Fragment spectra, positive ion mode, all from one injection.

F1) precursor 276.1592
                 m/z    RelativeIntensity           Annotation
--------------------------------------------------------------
              55.055                   14              C4H7+
              57.064                    5
              83.050                    7             C5H7O+
              88.104                    5
              95.129                    6
             101.060                   22            C5H9O2+
             116.034                    9           C4H6NO3+
             130.856                    6
             131.905                    7
             136.999                    7
             176.107                   61          C11H14NO+
             177.131                    6
             276.159                  100 C16H22NO3+ (precursor)
ID: C16H22NO3+; most likely C16H21NO3 as [M+H]+. No structure assigned. It comes off at 1.6 min.

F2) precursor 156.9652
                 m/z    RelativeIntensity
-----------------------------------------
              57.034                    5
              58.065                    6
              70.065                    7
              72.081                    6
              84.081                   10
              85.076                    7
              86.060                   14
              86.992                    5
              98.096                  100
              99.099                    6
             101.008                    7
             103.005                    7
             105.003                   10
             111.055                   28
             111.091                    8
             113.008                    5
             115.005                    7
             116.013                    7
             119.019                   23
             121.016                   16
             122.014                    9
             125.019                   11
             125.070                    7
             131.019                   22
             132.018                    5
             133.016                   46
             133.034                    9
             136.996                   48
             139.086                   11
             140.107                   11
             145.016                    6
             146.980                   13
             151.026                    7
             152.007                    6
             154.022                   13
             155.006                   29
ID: No formula scored well. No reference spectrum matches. It comes off at 0.3 min.

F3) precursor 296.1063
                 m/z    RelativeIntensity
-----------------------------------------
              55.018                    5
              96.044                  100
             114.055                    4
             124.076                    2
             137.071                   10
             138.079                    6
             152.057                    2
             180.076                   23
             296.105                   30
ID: Candidate ion formulas, none certain: C13H18N3O3S+ (91% of fragment height); C21H14NO+ (45% of fragment height). If right, neutral C13H17N3O3S, [M+H]+. Assuming C13H18N3O3S+: fragments: 180.076 C8H10N3O2+, 137.071 C7H9N2O+, 114.055 C5H8NO2+, 96.044 C5H6NO+, 55.018 C3H3O+. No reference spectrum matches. It comes off at 0.7 min.

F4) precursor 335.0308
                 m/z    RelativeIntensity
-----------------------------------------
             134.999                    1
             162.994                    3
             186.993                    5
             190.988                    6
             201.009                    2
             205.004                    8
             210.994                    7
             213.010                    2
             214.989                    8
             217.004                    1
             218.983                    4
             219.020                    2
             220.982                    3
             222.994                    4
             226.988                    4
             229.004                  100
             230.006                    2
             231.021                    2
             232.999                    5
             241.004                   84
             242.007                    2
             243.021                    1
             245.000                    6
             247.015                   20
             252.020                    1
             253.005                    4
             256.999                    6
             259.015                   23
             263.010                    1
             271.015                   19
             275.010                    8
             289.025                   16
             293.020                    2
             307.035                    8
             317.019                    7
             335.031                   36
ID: Neutral losses: CH2O2 to 289.025, CH2O2 + H2O to 271.015. Candidate ion formulas, none certain: C9H16KN2O7S+ (100% of fragment height). If right, neutral C9H16N2O7S, [M+K]+. Assuming C9H16KN2O7S+: main product ions: 317.019 C9H14KN2O6S+, 307.035 C8H16KN2O6S+, 289.025 C8H14KN2O5S+, 275.010 C7H12KN2O5S+, 271.015 C8H12KN2O4S+, 259.015 C7H12KN2O4S+, 256.999 C7H10KN2O4S+, 253.005 C8H10KN2O3S+, 247.015 C6H12KN2O4S+, 245.000 C6H10KN2O4S+, 241.004 C7H10KN2O3S+, 232.999 C5H10KN2O4S+, 229.004 C6H10KN2O3S+, 226.988 C6H8KN2O3S+, 214.989 C5H8KN2O3S+, 210.994 C6H8KN2O2S+, 205.004 C4H10KN2O3S+, 190.988 C3H8KN2O3S+, 186.993 C4H8KN2O2S+. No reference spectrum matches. It comes off at 0.3 min.

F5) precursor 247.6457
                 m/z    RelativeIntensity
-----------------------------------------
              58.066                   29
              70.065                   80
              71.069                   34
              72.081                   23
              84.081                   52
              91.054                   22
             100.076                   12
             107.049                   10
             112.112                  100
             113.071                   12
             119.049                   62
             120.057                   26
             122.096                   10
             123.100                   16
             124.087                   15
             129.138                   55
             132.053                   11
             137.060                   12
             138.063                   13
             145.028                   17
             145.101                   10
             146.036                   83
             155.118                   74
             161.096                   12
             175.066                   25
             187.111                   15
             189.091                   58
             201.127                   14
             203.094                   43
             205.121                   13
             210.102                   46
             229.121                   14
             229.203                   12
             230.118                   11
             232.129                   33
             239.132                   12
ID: No formula scored well. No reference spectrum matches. It comes off at 2.8 min.

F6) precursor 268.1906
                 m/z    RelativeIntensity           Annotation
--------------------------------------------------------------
              63.953                    3
             110.096                    5            C7H12N+
             116.070                    4          C5H10NO2+
             168.138                   14          C10H18NO+
             209.045                    3
             250.143                    5
             251.804                    3
             268.190                  100 C15H26NO3+ (precursor)
ID: C15H26NO3+; most likely C15H25NO3 as [M+H]+. No structure assigned. It comes off at 1.1 min.

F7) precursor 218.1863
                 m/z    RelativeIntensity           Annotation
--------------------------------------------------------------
              55.055                    3              C4H7+
              69.070                    6              C5H9+
              72.081                    4            C4H10N+
              73.065                   10             C4H9O+
              73.084                    2
              74.012                    1
              81.070                    1
              83.049                    1
              84.081                    1
              84.960                    1
              86.097                    1
              87.080                    8            C5H11O+
              90.091                   35           C4H12NO+
             101.060                    1
             104.107                   26           C5H14NO+
             126.092                    1
             129.102                    1
             136.062                    1
             144.102                    1
             146.129                    1
             158.060                    2
             158.118                    3          C8H16NO2+
             159.068                    1
             159.102                    1
             172.097                    1
             186.087                    1
             194.973                    1
             200.128                    1
             200.165                    1
             201.160                    1
             203.821                    1
             218.187                  100 C10H24N3O2+ (precursor)
ID: C10H24N3O2+; most likely C10H23N3O2 as [M+H]+. No structure assigned. It comes off at 0.5 min.

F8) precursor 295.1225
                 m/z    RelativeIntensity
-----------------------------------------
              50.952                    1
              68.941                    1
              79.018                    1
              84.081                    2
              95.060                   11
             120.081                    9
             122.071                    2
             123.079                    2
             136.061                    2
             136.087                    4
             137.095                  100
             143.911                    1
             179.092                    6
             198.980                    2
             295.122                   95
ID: Small ions: 95.060 C5H7N2+. Candidate ion formulas, none certain: C13H19N4O2S+ (68% of fragment height). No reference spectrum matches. It comes off at 0.5 min.

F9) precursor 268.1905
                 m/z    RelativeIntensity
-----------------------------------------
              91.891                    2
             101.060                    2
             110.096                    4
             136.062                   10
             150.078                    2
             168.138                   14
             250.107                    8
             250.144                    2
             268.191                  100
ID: C15H26NO3+; most likely C15H25NO3 as [M+H]+. No structure assigned. It comes off at 0.7 min.

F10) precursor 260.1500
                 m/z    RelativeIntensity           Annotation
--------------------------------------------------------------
              55.018                    8             C3H3O+
              86.060                   12            C4H8NO+
             114.015                    6
             125.096                  100            C8H13O+
             136.062                    8
             143.107                   21           C8H15O2+
             260.151                   36 C12H22NO5+ (precursor)
ID: C12H22NO5+; most likely C12H21NO5 as [M+H]+. No structure assigned. Class: Carboxylic acids and derivatives. This scan alone may not settle the call. It comes off at 1.1 min.
Structure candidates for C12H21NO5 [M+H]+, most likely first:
  CC(C)C(NC(=O)CCCCCC(=O)O)C(=O)O (in silico) 0.12
  none of these 0.88

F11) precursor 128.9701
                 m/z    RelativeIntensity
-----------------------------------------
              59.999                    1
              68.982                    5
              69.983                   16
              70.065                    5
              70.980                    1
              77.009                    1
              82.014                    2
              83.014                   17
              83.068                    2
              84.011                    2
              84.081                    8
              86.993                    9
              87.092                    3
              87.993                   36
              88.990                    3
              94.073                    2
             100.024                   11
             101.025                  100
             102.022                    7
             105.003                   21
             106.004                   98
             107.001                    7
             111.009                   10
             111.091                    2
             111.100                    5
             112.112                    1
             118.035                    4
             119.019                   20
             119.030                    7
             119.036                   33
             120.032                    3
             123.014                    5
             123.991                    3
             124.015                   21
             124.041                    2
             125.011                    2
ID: No formula scored well. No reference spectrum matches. It comes off at 0.3 min.

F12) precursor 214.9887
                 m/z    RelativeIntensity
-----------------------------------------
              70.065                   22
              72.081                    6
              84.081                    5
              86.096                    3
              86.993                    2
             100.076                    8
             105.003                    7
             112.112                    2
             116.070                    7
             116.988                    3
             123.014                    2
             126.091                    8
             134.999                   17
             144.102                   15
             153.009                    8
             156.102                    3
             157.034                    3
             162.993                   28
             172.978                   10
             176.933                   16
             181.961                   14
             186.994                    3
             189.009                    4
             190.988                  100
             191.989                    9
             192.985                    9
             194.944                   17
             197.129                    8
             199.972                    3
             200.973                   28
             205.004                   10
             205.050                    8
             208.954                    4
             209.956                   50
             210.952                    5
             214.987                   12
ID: Neutral losses: C2H2O to 172.978. No formula scored well. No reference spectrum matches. It comes off at 0.4 min.

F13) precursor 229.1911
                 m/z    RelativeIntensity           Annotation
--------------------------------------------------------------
              60.081                    2
              70.065                    6             C4H8N+
              84.081                    2
              86.060                    1
              88.076                    4           C4H10NO+
              98.060                    1
              98.096                    2
             100.075                    2
             101.060                    1
             112.076                    2
             113.071                    1
             114.091                    1
             124.075                    1
             126.092                    1
             130.086                    3
             140.070                    2
             140.107                    5           C8H14NO+
             142.086                    7          C7H12NO2+
             157.097                    4
             158.117                  100          C8H16NO2+
             167.070                    1
             170.080                    2
             183.051                    4
             187.181                    1
             201.060                    3
             211.108                    2
             211.145                    3
             229.190                   56 C12H25N2O2+ (precursor)
ID: C12H25N2O2+; most likely C12H24N2O2 as [M+H]+. No structure assigned. It comes off at 0.4 min.

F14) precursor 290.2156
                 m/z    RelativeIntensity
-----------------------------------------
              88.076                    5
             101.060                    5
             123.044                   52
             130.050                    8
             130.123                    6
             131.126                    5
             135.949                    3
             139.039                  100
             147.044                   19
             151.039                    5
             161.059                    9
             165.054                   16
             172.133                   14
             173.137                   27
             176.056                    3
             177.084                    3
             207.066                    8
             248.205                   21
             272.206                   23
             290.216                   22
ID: Neutral losses: H2O to 272.206, C2H2O to 248.205. Small ions: 172.133 C9H18NO2+, 130.123 C7H16NO+, 88.076 C4H10NO+. No formula scored well. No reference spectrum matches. It comes off at 1.6 min.

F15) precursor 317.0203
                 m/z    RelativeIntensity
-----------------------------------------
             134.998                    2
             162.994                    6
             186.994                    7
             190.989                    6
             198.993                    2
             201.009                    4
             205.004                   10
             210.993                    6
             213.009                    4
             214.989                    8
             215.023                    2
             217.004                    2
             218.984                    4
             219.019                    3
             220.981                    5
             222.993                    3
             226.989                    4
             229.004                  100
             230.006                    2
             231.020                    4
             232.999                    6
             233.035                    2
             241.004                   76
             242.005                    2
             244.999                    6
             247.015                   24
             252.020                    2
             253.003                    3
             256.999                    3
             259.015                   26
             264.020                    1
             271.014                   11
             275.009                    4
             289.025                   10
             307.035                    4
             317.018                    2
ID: Likely metal adduct ion. It comes off at 0.3 min.

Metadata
Source given for the study: environmental samples
MS platform: Q Exactive
Method: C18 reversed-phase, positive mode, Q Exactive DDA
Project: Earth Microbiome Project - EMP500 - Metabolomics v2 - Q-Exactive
